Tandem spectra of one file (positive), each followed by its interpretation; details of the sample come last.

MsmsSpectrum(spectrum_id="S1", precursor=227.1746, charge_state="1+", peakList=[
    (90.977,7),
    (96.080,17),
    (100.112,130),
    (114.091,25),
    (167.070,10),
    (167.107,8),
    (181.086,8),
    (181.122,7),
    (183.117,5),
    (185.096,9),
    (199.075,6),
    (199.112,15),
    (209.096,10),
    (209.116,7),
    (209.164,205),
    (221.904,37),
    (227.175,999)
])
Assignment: C12H23N2O2+; most likely C12H22N2O2 as [M+H]+. No structure assigned. Estimated probability 0.90. It comes off at 140 s.
Peak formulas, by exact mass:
96.080: C6H10N+
100.112: C6H14N+
114.091: C6H12NO+
209.164: C12H21N2O+ (H2O lost)
227.175: C12H23N2O2+ (precursor)
Candidates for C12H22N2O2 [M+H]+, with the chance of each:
1,8-diazacyclotetradeca-7,14-diene-7,14-diol, OC1=NCCCCCC(O)=NCCCCC1 40%
1,8-diazacyclotetradecane-2,7-dione, O=C1CCCCC(=O)NCCCCCCN1 11%
6-(3,4,5,6-tetrahydro-2H-azepin-7-ylamino)hexanoic acid, O=C(O)CCCCCNC1=NCCCCC1 6%
other 43%

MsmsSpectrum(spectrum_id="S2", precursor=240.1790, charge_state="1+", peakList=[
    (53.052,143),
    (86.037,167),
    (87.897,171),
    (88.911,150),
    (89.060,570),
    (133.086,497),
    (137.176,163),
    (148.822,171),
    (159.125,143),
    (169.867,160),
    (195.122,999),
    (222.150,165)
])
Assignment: Tentative composition C10H26NO5+. This spectrum alone may not be enough to confirm it. Estimated probability 0.73. It comes off at 141 s.
Peak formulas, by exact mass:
89.060: C4H9O2+
195.122: C8H19O5+ (C2H7N lost)
Candidates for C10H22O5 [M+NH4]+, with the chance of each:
3,6,9,12-Tetraoxatetradecan-1-ol, CCOCCOCCOCCOCCO 32%
other 68%

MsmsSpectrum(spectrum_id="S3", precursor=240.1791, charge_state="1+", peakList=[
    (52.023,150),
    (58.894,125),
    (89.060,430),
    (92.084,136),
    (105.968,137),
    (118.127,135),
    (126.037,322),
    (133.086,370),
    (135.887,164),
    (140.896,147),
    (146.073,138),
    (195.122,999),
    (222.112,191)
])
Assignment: Tentative composition C10H26NO5+. This spectrum alone may not be enough to confirm it. It comes off at 142 s.

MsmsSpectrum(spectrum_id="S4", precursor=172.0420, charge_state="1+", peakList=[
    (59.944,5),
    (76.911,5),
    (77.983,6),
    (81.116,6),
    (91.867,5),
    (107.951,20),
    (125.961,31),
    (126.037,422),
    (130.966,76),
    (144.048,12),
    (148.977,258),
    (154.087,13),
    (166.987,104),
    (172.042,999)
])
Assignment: C7H10NO2S+; most likely C7H9NO2S as [M+H]+. No structure assigned. It comes off at 150 s.

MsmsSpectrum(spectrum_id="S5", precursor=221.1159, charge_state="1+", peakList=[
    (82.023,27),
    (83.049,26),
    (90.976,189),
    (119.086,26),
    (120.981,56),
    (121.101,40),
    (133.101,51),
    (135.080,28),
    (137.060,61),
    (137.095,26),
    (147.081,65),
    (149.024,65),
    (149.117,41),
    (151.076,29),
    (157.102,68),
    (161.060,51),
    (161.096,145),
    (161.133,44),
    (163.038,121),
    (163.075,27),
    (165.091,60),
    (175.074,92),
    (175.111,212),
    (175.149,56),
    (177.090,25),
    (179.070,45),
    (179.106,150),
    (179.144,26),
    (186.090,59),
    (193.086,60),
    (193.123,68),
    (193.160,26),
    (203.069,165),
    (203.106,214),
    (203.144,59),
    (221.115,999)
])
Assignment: The ion is C13H17O3+. This scan alone may not settle the call. Estimated probability 0.98. It comes off at 150 s.
Peak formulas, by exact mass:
83.049: C5H7O+
121.101: C9H13+
133.101: C10H13+ (C3H4O3 lost)
135.080: C9H11O+ (C4H6O2 lost)
137.060: C8H9O2+ (C5H8O lost)
137.095: C9H13O+ (C4H4O2 lost)
147.081: C10H11O+ (C3H6O2 lost)
149.024: C8H5O3+ (C5H12 lost)
157.102: C12H13+ (CH2O2 + H2O lost)
161.096: C11H13O+ (C2H4O2 lost)
163.038: C9H7O3+ (C4H10 lost)
163.075: C10H11O2+ (C3H6O lost)
165.091: C10H13O2+ (C3H4O lost)
175.074: C11H11O2+ (C2H6O lost)
175.111: C12H15O+ (CH2O2 lost)
177.090: C11H13O2+ (C2H4O lost)
179.070: C10H11O3+ (C3H6 lost)
179.106: C11H15O2+ (C2H2O lost)
203.106: C13H15O2+ (H2O lost)
221.115: C13H17O3+ (precursor)

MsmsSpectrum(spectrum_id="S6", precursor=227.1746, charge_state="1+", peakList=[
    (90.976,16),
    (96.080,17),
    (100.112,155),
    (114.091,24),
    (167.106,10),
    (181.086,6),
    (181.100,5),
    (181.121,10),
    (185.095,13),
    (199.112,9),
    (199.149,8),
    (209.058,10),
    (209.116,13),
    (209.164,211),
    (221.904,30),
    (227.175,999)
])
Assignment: C12H23N2O2+; most likely C12H22N2O2 as [M+H]+. No structure assigned. Estimated probability 0.90. It comes off at 151 s.
Peak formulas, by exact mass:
96.080: C6H10N+
100.112: C6H14N+
114.091: C6H12NO+
167.106: C10H15O2+ (C2H8N2 lost)
181.121: C11H17O2+ (CH6N2 lost)
209.164: C12H21N2O+ (H2O lost)
227.175: C12H23N2O2+ (precursor)
Candidates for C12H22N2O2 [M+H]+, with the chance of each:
1,8-diazacyclotetradeca-7,14-diene-7,14-diol, OC1=NCCCCCC(O)=NCCCCC1 40%
1,8-diazacyclotetradecane-2,7-dione, O=C1CCCCC(=O)NCCCCCCN1 11%
6-(3,4,5,6-tetrahydro-2H-azepin-7-ylamino)hexanoic acid, O=C(O)CCCCCNC1=NCCCCC1 6%
other 43%

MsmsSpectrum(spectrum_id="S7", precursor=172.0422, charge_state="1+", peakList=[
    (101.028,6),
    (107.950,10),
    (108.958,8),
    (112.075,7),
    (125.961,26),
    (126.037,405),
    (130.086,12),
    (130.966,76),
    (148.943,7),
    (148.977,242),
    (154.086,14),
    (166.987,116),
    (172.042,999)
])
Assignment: C7H10NO2S+; most likely C7H9NO2S as [M+H]+. No structure assigned. It comes off at 151 s.

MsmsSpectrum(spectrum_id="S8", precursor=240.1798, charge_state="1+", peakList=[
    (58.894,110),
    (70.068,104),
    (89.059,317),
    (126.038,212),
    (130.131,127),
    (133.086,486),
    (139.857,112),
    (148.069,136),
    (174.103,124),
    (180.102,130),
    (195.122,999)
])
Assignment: Losses from the precursor: C2H7N to 195.122. It comes off at 153 s.

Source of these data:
Mass spectrometer: LTQ Orbitrap Elite
Run type: pooled QC
Data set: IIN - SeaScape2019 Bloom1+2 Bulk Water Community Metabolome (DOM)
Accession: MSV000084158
